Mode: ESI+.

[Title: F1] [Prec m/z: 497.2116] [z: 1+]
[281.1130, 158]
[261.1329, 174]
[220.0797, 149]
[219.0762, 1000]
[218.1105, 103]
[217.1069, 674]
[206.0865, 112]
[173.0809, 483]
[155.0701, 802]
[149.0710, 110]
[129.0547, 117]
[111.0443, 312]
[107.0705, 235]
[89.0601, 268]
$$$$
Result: Likely magnesium adduct ion: MgC17H37N4O9S+. (p = 0.82). Retention 4.3 min.

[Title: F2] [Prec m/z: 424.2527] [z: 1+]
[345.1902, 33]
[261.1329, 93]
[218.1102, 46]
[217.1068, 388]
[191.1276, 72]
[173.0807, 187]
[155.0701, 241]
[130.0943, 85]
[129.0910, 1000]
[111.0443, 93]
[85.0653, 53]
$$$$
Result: Likely formula C19H34O9 ([M+NH4]+, ion C19H38NO9+). (p = 0.87). Retention 4.4 min.
Annotated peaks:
- 261.1329 C12H21O6+
- 217.1068 C10H17O5+
- 191.1276 C9H19O4+
- 173.0807 C8H13O4+
- 129.0910 C7H13O2+
- 111.0443 C6H7O2+
- 85.0653 C5H9O+

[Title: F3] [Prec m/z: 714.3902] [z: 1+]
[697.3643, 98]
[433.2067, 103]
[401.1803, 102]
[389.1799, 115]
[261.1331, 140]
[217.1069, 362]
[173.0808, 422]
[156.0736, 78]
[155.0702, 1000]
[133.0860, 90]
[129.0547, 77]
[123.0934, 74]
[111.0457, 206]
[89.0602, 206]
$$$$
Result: Likely formula C32H56O16 ([M+NH4]+, ion C32H60NO16+). A better scan would help confirm this. (p = 0.79). Retention 4.4 min.
Annotated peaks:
- 697.3643 C32H57O16+ loss of NH3
- 433.2067 C20H33O10+
- 389.1799 C18H29O9+
- 261.1331 C12H21O6+
- 217.1069 C10H17O5+
- 173.0808 C8H13O4+
- 133.0860 C6H13O3+
- 129.0547 C6H9O3+
- 89.0602 C4H9O2+

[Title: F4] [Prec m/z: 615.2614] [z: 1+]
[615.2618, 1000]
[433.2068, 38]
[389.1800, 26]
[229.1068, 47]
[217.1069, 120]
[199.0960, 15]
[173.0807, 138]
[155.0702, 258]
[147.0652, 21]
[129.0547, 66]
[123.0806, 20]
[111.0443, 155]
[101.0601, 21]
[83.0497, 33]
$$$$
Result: Likely formula C27H44O14 ([M+Na]+, ion C27H44NaO14+). This ion alone may not settle the call. (p = 0.76). Retention 4.4 min.
Annotated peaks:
- 615.2618 C27H44NaO14+ (precursor)
- 217.1069 C10H17O5+
- 199.0960 C10H15O4+
- 173.0807 C8H13O4+
- 147.0652 C6H11O4+
- 129.0547 C6H9O3+
- 123.0806 C8H11O+
- 111.0443 C6H7O2+
- 101.0601 C5H9O2+
- 83.0497 C5H7O+

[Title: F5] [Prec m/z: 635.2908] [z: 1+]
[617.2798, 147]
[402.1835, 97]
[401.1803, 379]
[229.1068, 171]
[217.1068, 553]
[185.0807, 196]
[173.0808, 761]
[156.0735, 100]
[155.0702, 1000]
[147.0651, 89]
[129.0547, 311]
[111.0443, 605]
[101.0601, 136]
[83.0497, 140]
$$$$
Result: Likely formula C29H46O15 ([M+H]+, ion C29H47O15+). (p = 0.86). Retention 4.4 min.
Annotated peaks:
- 617.2798 C29H45O14+ loss of H2O
- 401.1803 C19H29O9+
- 229.1068 C11H17O5+
- 217.1068 C10H17O5+
- 185.0807 C9H13O4+
- 173.0808 C8H13O4+
- 147.0651 C6H11O4+
- 129.0547 C6H9O3+
- 111.0443 C6H7O2+
- 101.0601 C5H9O2+
- 83.0497 C5H7O+

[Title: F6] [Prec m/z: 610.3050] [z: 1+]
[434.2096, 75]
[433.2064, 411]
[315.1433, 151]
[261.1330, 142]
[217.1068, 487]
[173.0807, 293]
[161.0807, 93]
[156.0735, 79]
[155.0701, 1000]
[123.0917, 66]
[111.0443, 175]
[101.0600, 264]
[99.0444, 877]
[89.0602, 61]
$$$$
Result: Likely formula C27H44O14 ([M+NH4]+, ion C27H48NO14+). (p = 0.81). Retention 4.4 min.
Annotated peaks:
- 433.2064 C20H33O10+
- 315.1433 C15H23O7+
- 261.1330 C12H21O6+
- 217.1068 C10H17O5+
- 173.0807 C8H13O4+
- 161.0807 C7H13O4+
- 111.0443 C6H7O2+
- 101.0600 C5H9O2+
- 99.0444 C5H7O2+
- 89.0602 C4H9O2+

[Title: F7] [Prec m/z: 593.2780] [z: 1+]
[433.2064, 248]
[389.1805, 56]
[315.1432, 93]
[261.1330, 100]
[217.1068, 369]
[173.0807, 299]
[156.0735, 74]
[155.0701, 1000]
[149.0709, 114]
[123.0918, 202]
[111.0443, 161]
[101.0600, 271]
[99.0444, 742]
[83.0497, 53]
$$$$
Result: Tentative composition C27H45O14+. This ion alone may not settle the call. (p = 0.77). Retention 4.4 min.
Annotated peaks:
- 433.2064 C20H33O10+
- 389.1805 C18H29O9+
- 315.1432 C15H23O7+
- 261.1330 C12H21O6+
- 217.1068 C10H17O5+
- 173.0807 C8H13O4+
- 111.0443 C6H7O2+
- 101.0600 C5H9O2+
- 99.0444 C5H7O2+
- 83.0497 C5H7O+

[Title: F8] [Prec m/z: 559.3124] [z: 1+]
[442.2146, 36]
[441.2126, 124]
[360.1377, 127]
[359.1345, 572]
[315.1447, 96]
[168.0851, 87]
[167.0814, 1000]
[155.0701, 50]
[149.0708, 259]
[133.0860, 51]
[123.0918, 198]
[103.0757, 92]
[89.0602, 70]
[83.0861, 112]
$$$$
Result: Low-mass fragments fit 123.0918 C7H11N2+, 89.0602 C4H9O2+, 83.0861 C6H11+. Retention 4.4 min.

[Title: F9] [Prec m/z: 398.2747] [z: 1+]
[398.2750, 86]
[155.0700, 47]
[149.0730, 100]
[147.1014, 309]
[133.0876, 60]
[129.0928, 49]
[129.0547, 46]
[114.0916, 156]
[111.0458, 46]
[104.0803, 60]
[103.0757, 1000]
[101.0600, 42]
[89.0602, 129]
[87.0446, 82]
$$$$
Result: Tentatively C=CCOCCOCCOCCOCCOCCOCCOCCOC (C18H36O8, [M+NH4]+). Class: Organooxygen compounds. A better scan would help confirm this. (p = 0.63). Retention 4.4 min.
Structure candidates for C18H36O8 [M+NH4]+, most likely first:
- C=CCOCCOCCOCCOCCOCCOCCOCCOC, p=0.63
- other, p=0.37
Annotated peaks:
- 398.2750 C18H40NO8+ (precursor)
- 147.1014 C7H15O3+
- 129.0547 C6H9O3+
- 103.0757 C5H11O2+
- 101.0600 C5H9O2+
- 89.0602 C4H9O2+
- 87.0446 C4H7O2+

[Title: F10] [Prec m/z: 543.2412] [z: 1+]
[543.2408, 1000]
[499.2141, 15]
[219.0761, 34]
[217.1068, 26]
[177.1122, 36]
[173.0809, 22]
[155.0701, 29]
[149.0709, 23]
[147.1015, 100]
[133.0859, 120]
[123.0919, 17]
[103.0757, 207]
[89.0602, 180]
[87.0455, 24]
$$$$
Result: Likely formula C24H40O12 ([M+Na]+, ion C24H40NaO12+). Class: Carboxylic acids and derivatives. This ion alone may not settle the call. (p = 0.84). Retention 4.4 min.
Annotated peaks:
- 543.2408 C24H40NaO12+ (precursor)
- 499.2141 C22H36NaO11+ loss of C2H4O
- 217.1068 C10H17O5+
- 177.1122 C8H17O4+
- 173.0809 C8H13O4+
- 147.1015 C7H15O3+
- 133.0859 C6H13O3+
- 103.0757 C5H11O2+
- 89.0602 C4H9O2+

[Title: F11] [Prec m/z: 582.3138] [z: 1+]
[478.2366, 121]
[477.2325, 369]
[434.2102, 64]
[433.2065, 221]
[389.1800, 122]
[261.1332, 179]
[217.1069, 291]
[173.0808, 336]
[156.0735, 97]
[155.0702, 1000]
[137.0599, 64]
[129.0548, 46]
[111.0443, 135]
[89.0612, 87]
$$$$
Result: Tentative composition C26H48NO13+. (p = 0.54). Retention 4.5 min.
Annotated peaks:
- 477.2325 C22H37O11+
- 433.2065 C20H33O10+
- 389.1800 C18H29O9+
- 261.1332 C12H21O6+
- 217.1069 C10H17O5+
- 173.0808 C8H13O4+
- 137.0599 C8H9O2+
- 129.0548 C6H9O3+
- 111.0443 C6H7O2+

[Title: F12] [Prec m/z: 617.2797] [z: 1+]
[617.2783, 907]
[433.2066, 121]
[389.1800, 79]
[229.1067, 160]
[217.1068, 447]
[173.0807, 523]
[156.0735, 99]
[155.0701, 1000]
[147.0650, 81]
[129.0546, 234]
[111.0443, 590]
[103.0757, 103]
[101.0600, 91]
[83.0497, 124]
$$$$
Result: Likely formula C27H46O14 ([M+Na]+, ion C27H46NaO14+). This ion alone may not settle the call. (p = 0.74). Retention 4.5 min.
Annotated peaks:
- 617.2783 C27H46NaO14+ (precursor)
- 217.1068 C10H17O5+
- 173.0807 C8H13O4+
- 147.0650 C6H11O4+
- 129.0546 C6H9O3+
- 111.0443 C6H7O2+
- 103.0757 C5H11O2+
- 101.0600 C5H9O2+
- 83.0497 C5H7O+

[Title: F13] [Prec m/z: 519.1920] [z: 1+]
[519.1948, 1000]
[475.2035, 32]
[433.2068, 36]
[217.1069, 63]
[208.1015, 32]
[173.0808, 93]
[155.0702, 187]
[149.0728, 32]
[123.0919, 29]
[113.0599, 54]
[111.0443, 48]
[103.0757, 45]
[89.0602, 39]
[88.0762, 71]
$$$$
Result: Losses from the precursor: CO2 to 475.2035. Low-mass fragments fit 123.0919 C7H11N2+, 89.0602 C4H9O2+, 88.0762 C4H10NO+. Retention 4.5 min.

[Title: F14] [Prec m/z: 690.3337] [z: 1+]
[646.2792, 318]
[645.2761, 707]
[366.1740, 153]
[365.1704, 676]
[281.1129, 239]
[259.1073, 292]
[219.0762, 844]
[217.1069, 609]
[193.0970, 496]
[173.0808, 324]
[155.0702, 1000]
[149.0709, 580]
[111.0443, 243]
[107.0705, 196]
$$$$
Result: Losses from the precursor: C2H7N to 645.2761. Low-mass fragments fit 107.0705 C4H11O3+. Retention 4.5 min.

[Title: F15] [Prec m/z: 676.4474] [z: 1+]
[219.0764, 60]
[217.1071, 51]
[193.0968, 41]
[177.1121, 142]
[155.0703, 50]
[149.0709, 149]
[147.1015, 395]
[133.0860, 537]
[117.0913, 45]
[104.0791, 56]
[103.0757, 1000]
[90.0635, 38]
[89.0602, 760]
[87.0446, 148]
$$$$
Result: Likely formula C31H62O14 ([M+NH4]+, ion C31H66NO14+). (p = 0.75). Retention 4.5 min.
Annotated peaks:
- 217.1071 C10H17O5+
- 177.1121 C8H17O4+
- 147.1015 C7H15O3+
- 133.0860 C6H13O3+
- 117.0913 C6H13O2+
- 103.0757 C5H11O2+
- 89.0602 C4H9O2+
- 87.0446 C4H7O2+

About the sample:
Species: Homo sapiens
Instrument: Q Exactive
Study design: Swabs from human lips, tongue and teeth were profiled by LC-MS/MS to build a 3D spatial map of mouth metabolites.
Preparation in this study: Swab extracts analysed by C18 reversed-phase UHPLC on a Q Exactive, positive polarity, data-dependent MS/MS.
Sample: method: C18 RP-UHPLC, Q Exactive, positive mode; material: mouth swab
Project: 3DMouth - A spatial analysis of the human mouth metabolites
Keywords: Human, Swab, Mouth, Teeth
MassIVE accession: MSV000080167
